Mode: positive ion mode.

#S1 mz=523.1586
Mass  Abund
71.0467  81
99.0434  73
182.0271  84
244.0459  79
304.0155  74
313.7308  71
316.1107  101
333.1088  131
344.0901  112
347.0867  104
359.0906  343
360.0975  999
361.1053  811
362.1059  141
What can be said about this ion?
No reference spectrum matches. No confident formula. Losses from the precursor: C6H10O5 to 361.1053. Low-mass fragments fit 99.0434 C5H7O2+. RT = 13.1 min

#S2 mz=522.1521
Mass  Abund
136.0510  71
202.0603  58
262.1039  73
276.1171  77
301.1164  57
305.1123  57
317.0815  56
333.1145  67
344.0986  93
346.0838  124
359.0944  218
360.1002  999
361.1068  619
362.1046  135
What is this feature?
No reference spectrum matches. Formula candidates: C23H28N3O9S+, score 0.30. Losses from the precursor: C6H10O5 to 360.1002. RT = 13.1 min

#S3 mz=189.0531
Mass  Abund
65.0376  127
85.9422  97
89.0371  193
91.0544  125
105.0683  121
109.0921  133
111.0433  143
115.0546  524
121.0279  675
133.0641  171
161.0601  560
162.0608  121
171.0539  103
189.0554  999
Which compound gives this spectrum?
Ion formula probably C11H9O3+. The call may need more than this one scan. Estimated probability 0.58. RT = 13.3 min.
Ranked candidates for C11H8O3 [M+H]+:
- Plumbagin, CC1=CC(=O)c2c(O)cccc2C1=O: 0.32
- Isoplumbagin, CC1=CC(=O)c2cccc(O)c2C1=O: 0.04
- not listed: 0.64
Assigned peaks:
- 65.0376 = C5H5+ (C6H4O3 lost)
- 91.0544 = C7H7+ (C4H2O3 lost)
- 115.0546 = C9H7+ (C2H2O3 lost)
- 121.0279 = C7H5O2+ (C4H4O lost)
- 133.0641 = C9H9O+ (C2O2 lost)
- 161.0601 = C10H9O2+ (CO lost)
- 189.0554 = C11H9O3+ (precursor)

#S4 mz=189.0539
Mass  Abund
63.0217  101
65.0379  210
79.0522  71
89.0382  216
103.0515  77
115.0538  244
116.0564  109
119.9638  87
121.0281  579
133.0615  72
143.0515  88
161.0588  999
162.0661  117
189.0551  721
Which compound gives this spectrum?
[M+H]+ of C11H8O3; probably Plumbagin, CC1=CC(=O)c2c(O)cccc2C1=O or a near isomer. Class: Naphthalenes. Estimated probability 0.75. RT = 13.3 min.
Ranked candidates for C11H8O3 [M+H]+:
- Plumbagin, CC1=CC(=O)c2c(O)cccc2C1=O: 0.39
- Isoplumbagin, CC1=CC(=O)c2cccc(O)c2C1=O: 0.07
- not listed: 0.54
Assigned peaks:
- 65.0379 = C5H5+ (C6H4O3 lost)
- 89.0382 = C7H5+ (C4H4O3 lost)
- 115.0538 = C9H7+ (C2H2O3 lost)
- 121.0281 = C7H5O2+ (C4H4O lost)
- 161.0588 = C10H9O2+ (CO lost)
- 189.0551 = C11H9O3+ (precursor)

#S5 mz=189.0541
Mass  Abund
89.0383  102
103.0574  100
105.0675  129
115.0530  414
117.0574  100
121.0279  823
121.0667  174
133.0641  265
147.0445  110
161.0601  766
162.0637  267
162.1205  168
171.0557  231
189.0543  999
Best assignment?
Tentatively Plumbagin, CC1=CC(=O)c2c(O)cccc2C1=O or a related isomer (C11H8O3, [M+H]+). This scan alone may not settle the call. Estimated probability 0.50. RT = 13.3 min.
Ranked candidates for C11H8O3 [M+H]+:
- Plumbagin, CC1=CC(=O)c2c(O)cccc2C1=O: 0.30
- Isoplumbagin, CC1=CC(=O)c2cccc(O)c2C1=O: 0.06
- not listed: 0.64
Assigned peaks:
- 89.0383 = C7H5+ (C4H4O3 lost)
- 115.0530 = C9H7+ (C2H2O3 lost)
- 121.0279 = C7H5O2+ (C4H4O lost)
- 133.0641 = C9H9O+ (C2O2 lost)
- 147.0445 = C9H7O2+ (C2H2O lost)
- 161.0601 = C10H9O2+ (CO lost)
- 189.0543 = C11H9O3+ (precursor)

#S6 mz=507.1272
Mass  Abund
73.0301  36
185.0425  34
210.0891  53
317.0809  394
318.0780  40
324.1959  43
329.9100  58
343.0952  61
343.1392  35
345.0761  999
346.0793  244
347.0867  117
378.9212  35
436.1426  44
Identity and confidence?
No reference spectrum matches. No confident formula. Losses from the precursor: C6H10O5 to 345.0761. RT = 13.4 min

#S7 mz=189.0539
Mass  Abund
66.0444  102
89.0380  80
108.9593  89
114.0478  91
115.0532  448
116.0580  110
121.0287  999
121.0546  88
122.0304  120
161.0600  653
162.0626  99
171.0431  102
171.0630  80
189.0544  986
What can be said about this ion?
Tentatively Plumbagin, CC1=CC(=O)c2c(O)cccc2C1=O or a related isomer (C11H8O3, [M+H]+). This scan alone may not settle the call. Estimated probability 0.50. RT = 13.4 min.
Ranked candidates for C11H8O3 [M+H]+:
- Plumbagin, CC1=CC(=O)c2c(O)cccc2C1=O: 0.30
- Isoplumbagin, CC1=CC(=O)c2cccc(O)c2C1=O: 0.06
- not listed: 0.64
Assigned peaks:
- 89.0380 = C7H5+ (C4H4O3 lost)
- 115.0532 = C9H7+ (C2H2O3 lost)
- 121.0287 = C7H5O2+ (C4H4O lost)
- 161.0600 = C10H9O2+ (CO lost)
- 171.0431 = C11H7O2+ (H2O lost)
- 189.0544 = C11H9O3+ (precursor)

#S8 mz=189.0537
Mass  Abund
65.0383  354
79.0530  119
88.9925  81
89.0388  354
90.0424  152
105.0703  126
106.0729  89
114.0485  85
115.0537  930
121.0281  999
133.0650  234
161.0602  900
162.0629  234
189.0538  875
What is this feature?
Tentatively Plumbagin, CC1=CC(=O)c2c(O)cccc2C1=O or a related isomer (C11H8O3, [M+H]+). This scan alone may not settle the call. Estimated probability 0.50. RT = 13.4 min.
Ranked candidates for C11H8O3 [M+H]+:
- Plumbagin, CC1=CC(=O)c2c(O)cccc2C1=O: 0.30
- Isoplumbagin, CC1=CC(=O)c2cccc(O)c2C1=O: 0.06
- not listed: 0.64
Assigned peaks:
- 65.0383 = C5H5+ (C6H4O3 lost)
- 89.0388 = C7H5+ (C4H4O3 lost)
- 105.0703 = C8H9+ (C3O3 lost)
- 115.0537 = C9H7+ (C2H2O3 lost)
- 121.0281 = C7H5O2+ (C4H4O lost)
- 133.0650 = C9H9O+ (C2O2 lost)
- 189.0538 = C11H9O3+ (precursor)

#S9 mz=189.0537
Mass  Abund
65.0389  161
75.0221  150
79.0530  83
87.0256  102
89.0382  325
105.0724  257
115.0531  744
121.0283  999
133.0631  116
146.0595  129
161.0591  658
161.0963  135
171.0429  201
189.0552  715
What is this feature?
[M+H]+ of C11H8O3; probably Plumbagin, CC1=CC(=O)c2c(O)cccc2C1=O or a near isomer. Estimated probability 0.74. RT = 13.4 min.
Ranked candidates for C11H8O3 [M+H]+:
- Plumbagin, CC1=CC(=O)c2c(O)cccc2C1=O: 0.38
- Isoplumbagin, CC1=CC(=O)c2cccc(O)c2C1=O: 0.07
- not listed: 0.55
Assigned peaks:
- 65.0389 = C5H5+ (C6H4O3 lost)
- 89.0382 = C7H5+ (C4H4O3 lost)
- 115.0531 = C9H7+ (C2H2O3 lost)
- 121.0283 = C7H5O2+ (C4H4O lost)
- 161.0591 = C10H9O2+ (CO lost)
- 171.0429 = C11H7O2+ (H2O lost)
- 189.0552 = C11H9O3+ (precursor)

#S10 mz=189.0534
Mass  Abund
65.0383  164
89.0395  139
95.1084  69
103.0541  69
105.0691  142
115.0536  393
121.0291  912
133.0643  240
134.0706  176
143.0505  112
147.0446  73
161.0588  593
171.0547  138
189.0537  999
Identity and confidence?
Ion C11H9O3+, likely [M+H]+ of C11H8O3; structure open. This scan alone may not settle the call. Estimated probability 0.78. RT = 13.4 min.
Ranked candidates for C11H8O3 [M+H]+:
- Plumbagin, CC1=CC(=O)c2c(O)cccc2C1=O: 0.30
- Isoplumbagin, CC1=CC(=O)c2cccc(O)c2C1=O: 0.06
- not listed: 0.64
Assigned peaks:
- 65.0383 = C5H5+ (C6H4O3 lost)
- 103.0541 = C8H7+ (C3H2O3 lost)
- 105.0691 = C8H9+ (C3O3 lost)
- 115.0536 = C9H7+ (C2H2O3 lost)
- 133.0643 = C9H9O+ (C2O2 lost)
- 161.0588 = C10H9O2+ (CO lost)
- 189.0537 = C11H9O3+ (precursor)

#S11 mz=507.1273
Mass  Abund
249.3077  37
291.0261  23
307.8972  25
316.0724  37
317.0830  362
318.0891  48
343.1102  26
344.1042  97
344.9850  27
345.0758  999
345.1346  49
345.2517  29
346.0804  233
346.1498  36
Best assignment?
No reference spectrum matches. No confident formula. Losses from the precursor: C6H10O5 to 345.0758. RT = 13.4 min

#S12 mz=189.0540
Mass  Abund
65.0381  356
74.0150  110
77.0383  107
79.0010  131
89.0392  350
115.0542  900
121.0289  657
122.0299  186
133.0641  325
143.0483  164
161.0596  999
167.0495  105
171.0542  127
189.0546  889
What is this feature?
Tentatively Plumbagin, CC1=CC(=O)c2c(O)cccc2C1=O or a related isomer (C11H8O3, [M+H]+). This scan alone may not settle the call. Estimated probability 0.50. RT = 13.4 min.
Ranked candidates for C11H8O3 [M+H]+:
- Plumbagin, CC1=CC(=O)c2c(O)cccc2C1=O: 0.30
- Isoplumbagin, CC1=CC(=O)c2cccc(O)c2C1=O: 0.06
- not listed: 0.64
Assigned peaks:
- 65.0381 = C5H5+ (C6H4O3 lost)
- 77.0383 = C6H5+ (C5H4O3 lost)
- 89.0392 = C7H5+ (C4H4O3 lost)
- 115.0542 = C9H7+ (C2H2O3 lost)
- 121.0289 = C7H5O2+ (C4H4O lost)
- 133.0641 = C9H9O+ (C2O2 lost)
- 143.0483 = C10H7O+ (CH2O2 lost)
- 161.0596 = C10H9O2+ (CO lost)
- 189.0546 = C11H9O3+ (precursor)

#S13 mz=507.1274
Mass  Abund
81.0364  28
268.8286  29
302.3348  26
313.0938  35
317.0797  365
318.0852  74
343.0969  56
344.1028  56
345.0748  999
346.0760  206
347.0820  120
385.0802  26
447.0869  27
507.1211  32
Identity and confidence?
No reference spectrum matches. No confident formula. Losses from the precursor: C6H10O5 to 345.0748. RT = 13.4 min

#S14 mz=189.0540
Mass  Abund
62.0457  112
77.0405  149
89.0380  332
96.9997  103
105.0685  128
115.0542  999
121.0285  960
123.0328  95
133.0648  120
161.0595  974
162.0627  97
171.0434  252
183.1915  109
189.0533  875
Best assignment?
[M+H]+ of C11H8O3; probably Plumbagin, CC1=CC(=O)c2c(O)cccc2C1=O or a near isomer. Estimated probability 0.74. RT = 13.5 min.
Ranked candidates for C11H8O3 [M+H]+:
- Plumbagin, CC1=CC(=O)c2c(O)cccc2C1=O: 0.38
- Isoplumbagin, CC1=CC(=O)c2cccc(O)c2C1=O: 0.07
- not listed: 0.55
Assigned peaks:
- 89.0380 = C7H5+ (C4H4O3 lost)
- 115.0542 = C9H7+ (C2H2O3 lost)
- 121.0285 = C7H5O2+ (C4H4O lost)
- 133.0648 = C9H9O+ (C2O2 lost)
- 161.0595 = C10H9O2+ (CO lost)
- 171.0434 = C11H7O2+ (H2O lost)
- 189.0533 = C11H9O3+ (precursor)

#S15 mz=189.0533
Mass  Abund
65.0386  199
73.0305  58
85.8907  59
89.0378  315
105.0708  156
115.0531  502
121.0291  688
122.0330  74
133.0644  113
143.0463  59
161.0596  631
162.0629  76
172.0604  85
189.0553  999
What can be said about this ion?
Ion C11H9O3+, likely [M+H]+ of C11H8O3; structure open. This scan alone may not settle the call. Estimated probability 0.76. RT = 13.5 min.
Ranked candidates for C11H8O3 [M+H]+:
- Plumbagin, CC1=CC(=O)c2c(O)cccc2C1=O: 0.27
- Isoplumbagin, CC1=CC(=O)c2cccc(O)c2C1=O: 0.06
- not listed: 0.67
Assigned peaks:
- 65.0386 = C5H5+ (C6H4O3 lost)
- 89.0378 = C7H5+ (C4H4O3 lost)
- 115.0531 = C9H7+ (C2H2O3 lost)
- 133.0644 = C9H9O+ (C2O2 lost)
- 161.0596 = C10H9O2+ (CO lost)
- 189.0553 = C11H9O3+ (precursor)

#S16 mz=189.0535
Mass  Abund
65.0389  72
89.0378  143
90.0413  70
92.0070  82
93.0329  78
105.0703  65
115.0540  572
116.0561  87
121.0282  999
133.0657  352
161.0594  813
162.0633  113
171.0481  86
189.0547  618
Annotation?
[M+H]+ of C11H8O3; probably Plumbagin, CC1=CC(=O)c2c(O)cccc2C1=O or a near isomer. Class: Naphthalenes. Estimated probability 0.76. RT = 13.5 min.
Ranked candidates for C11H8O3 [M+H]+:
- Plumbagin, CC1=CC(=O)c2c(O)cccc2C1=O: 0.39
- Isoplumbagin, CC1=CC(=O)c2cccc(O)c2C1=O: 0.07
- not listed: 0.54
Assigned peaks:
- 65.0389 = C5H5+ (C6H4O3 lost)
- 89.0378 = C7H5+ (C4H4O3 lost)
- 93.0329 = C6H5O+ (C5H4O2 lost)
- 105.0703 = C8H9+ (C3O3 lost)
- 115.0540 = C9H7+ (C2H2O3 lost)
- 121.0282 = C7H5O2+ (C4H4O lost)
- 161.0594 = C10H9O2+ (CO lost)
- 189.0547 = C11H9O3+ (precursor)

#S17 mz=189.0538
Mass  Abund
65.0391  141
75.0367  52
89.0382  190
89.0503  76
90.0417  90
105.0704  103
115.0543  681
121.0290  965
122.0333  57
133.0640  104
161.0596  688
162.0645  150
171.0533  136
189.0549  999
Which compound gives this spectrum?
Composition C11H9O3+; not identified further. This scan alone may not settle the call. Estimated probability 0.98. RT = 13.5 min.
Assigned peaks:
- 65.0391 = C5H5+ (C6H4O3 lost)
- 89.0382 = C7H5+ (C4H4O3 lost)
- 105.0704 = C8H9+ (C3O3 lost)
- 115.0543 = C9H7+ (C2H2O3 lost)
- 133.0640 = C9H9O+ (C2O2 lost)
- 161.0596 = C10H9O2+ (CO lost)
- 189.0549 = C11H9O3+ (precursor)

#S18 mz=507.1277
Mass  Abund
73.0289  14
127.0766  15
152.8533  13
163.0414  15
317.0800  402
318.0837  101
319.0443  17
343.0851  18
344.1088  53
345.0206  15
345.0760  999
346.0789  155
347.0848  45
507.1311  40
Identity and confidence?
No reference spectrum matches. No confident formula. Losses from the precursor: C6H10O5 to 345.0760. RT = 13.5 min

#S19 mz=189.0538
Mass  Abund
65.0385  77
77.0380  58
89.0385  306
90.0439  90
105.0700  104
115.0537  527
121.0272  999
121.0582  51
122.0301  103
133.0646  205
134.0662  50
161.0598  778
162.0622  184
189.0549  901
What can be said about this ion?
Tentatively Plumbagin, CC1=CC(=O)c2c(O)cccc2C1=O or a related isomer (C11H8O3, [M+H]+). This scan alone may not settle the call. Estimated probability 0.50. RT = 13.5 min.
Ranked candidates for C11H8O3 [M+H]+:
- Plumbagin, CC1=CC(=O)c2c(O)cccc2C1=O: 0.30
- Isoplumbagin, CC1=CC(=O)c2cccc(O)c2C1=O: 0.06
- not listed: 0.64
Assigned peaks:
- 65.0385 = C5H5+ (C6H4O3 lost)
- 77.0380 = C6H5+ (C5H4O3 lost)
- 89.0385 = C7H5+ (C4H4O3 lost)
- 105.0700 = C8H9+ (C3O3 lost)
- 115.0537 = C9H7+ (C2H2O3 lost)
- 121.0272 = C7H5O2+ (C4H4O lost)
- 133.0646 = C9H9O+ (C2O2 lost)
- 161.0598 = C10H9O2+ (CO lost)
- 189.0549 = C11H9O3+ (precursor)

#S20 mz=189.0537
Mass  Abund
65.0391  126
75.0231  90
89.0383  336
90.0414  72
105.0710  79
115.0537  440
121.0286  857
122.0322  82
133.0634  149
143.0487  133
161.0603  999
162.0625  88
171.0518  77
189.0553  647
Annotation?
Composition C11H9O3+; not identified further. Estimated probability 1.00. RT = 13.5 min.
Assigned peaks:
- 65.0391 = C5H5+ (C6H4O3 lost)
- 89.0383 = C7H5+ (C4H4O3 lost)
- 115.0537 = C9H7+ (C2H2O3 lost)
- 121.0286 = C7H5O2+ (C4H4O lost)
- 133.0634 = C9H9O+ (C2O2 lost)
- 143.0487 = C10H7O+ (CH2O2 lost)
- 189.0553 = C11H9O3+ (precursor)

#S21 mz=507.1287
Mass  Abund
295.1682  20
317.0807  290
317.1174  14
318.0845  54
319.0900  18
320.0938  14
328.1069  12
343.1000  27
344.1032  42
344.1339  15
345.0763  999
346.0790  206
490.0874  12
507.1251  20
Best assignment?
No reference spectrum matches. Formula candidates: C23H24N4NaO6S+, score 0.15. Losses from the precursor: C6H10O5 to 345.0763. RT = 13.5 min

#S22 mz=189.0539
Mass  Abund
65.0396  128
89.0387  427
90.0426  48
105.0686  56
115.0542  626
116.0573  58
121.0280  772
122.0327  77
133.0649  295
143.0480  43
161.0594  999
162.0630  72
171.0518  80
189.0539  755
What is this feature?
[M+H]+ of C11H8O3; probably Plumbagin, CC1=CC(=O)c2c(O)cccc2C1=O or a near isomer. Estimated probability 0.77. RT = 13.6 min.
Ranked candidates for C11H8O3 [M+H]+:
- Plumbagin, CC1=CC(=O)c2c(O)cccc2C1=O: 0.40
- Isoplumbagin, CC1=CC(=O)c2cccc(O)c2C1=O: 0.07
- not listed: 0.53
Assigned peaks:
- 89.0387 = C7H5+ (C4H4O3 lost)
- 105.0686 = C8H9+ (C3O3 lost)
- 115.0542 = C9H7+ (C2H2O3 lost)
- 121.0280 = C7H5O2+ (C4H4O lost)
- 133.0649 = C9H9O+ (C2O2 lost)
- 143.0480 = C10H7O+ (CH2O2 lost)
- 161.0594 = C10H9O2+ (CO lost)
- 189.0539 = C11H9O3+ (precursor)

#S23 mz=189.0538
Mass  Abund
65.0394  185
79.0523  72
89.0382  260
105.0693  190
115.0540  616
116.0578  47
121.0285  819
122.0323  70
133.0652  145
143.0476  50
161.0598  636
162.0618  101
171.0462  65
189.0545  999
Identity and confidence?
[M+H]+ of C11H8O3; probably Plumbagin, CC1=CC(=O)c2c(O)cccc2C1=O or a near isomer. Estimated probability 0.76. RT = 13.6 min.
Ranked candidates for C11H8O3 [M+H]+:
- Plumbagin, CC1=CC(=O)c2c(O)cccc2C1=O: 0.40
- Isoplumbagin, CC1=CC(=O)c2cccc(O)c2C1=O: 0.07
- not listed: 0.53
Assigned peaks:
- 89.0382 = C7H5+ (C4H4O3 lost)
- 105.0693 = C8H9+ (C3O3 lost)
- 115.0540 = C9H7+ (C2H2O3 lost)
- 121.0285 = C7H5O2+ (C4H4O lost)
- 133.0652 = C9H9O+ (C2O2 lost)
- 161.0598 = C10H9O2+ (CO lost)
- 189.0545 = C11H9O3+ (precursor)

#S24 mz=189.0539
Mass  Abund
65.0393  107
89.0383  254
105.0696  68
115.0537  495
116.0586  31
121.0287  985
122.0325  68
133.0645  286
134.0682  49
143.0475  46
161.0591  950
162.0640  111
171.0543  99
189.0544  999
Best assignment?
[M+H]+ of C11H8O3; probably Plumbagin, CC1=CC(=O)c2c(O)cccc2C1=O or a near isomer. Class: Naphthalenes. Estimated probability 0.76. RT = 13.6 min.
Ranked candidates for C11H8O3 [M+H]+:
- Plumbagin, CC1=CC(=O)c2c(O)cccc2C1=O: 0.40
- Isoplumbagin, CC1=CC(=O)c2cccc(O)c2C1=O: 0.07
- not listed: 0.53
Assigned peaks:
- 65.0393 = C5H5+ (C6H4O3 lost)
- 89.0383 = C7H5+ (C4H4O3 lost)
- 105.0696 = C8H9+ (C3O3 lost)
- 115.0537 = C9H7+ (C2H2O3 lost)
- 121.0287 = C7H5O2+ (C4H4O lost)
- 133.0645 = C9H9O+ (C2O2 lost)
- 161.0591 = C10H9O2+ (CO lost)
- 189.0544 = C11H9O3+ (precursor)

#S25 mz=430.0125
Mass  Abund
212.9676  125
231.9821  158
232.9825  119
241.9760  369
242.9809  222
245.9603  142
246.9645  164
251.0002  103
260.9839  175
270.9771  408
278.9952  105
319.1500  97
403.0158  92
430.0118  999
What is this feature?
Reads as inorganic or metal-containing ion. Estimated probability 0.65. RT = 13.6 min

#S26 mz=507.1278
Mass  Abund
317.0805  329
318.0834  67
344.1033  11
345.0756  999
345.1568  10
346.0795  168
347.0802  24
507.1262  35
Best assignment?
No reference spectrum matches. Formula candidates: C25H25ClN2NaO6+, score 0.10. Losses from the precursor: C6H10O5 to 345.0756. RT = 13.7 min

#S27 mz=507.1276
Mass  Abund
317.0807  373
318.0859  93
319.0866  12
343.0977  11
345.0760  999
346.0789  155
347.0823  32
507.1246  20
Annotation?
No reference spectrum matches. Formula candidates: C25H25ClN2NaO6+, score 0.10. Losses from the precursor: C6H10O5 to 345.0760. RT = 13.7 min

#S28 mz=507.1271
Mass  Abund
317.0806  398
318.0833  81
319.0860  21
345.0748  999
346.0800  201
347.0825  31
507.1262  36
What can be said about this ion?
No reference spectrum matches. Formula candidates: C25H25ClN2NaO6+, score 0.10. Losses from the precursor: C6H10O5 to 345.0748. RT = 13.7 min

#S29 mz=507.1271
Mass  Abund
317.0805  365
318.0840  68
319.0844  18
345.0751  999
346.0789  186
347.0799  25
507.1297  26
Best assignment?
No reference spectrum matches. No confident formula. Losses from the precursor: C6H10O5 to 345.0751. RT = 13.8 min

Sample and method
Species: Nepenthes x ventrata
Mass spectrometer: Bruker Daltonics maXis series
Study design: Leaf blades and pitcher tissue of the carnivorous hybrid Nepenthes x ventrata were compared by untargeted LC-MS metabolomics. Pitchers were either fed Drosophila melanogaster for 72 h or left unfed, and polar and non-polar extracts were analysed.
This injection: treatment: untreated (no prey); time: 72 h; extract: polar (methanol buffer); method: concentrated injection, positive mode; material: leaf blade
Study: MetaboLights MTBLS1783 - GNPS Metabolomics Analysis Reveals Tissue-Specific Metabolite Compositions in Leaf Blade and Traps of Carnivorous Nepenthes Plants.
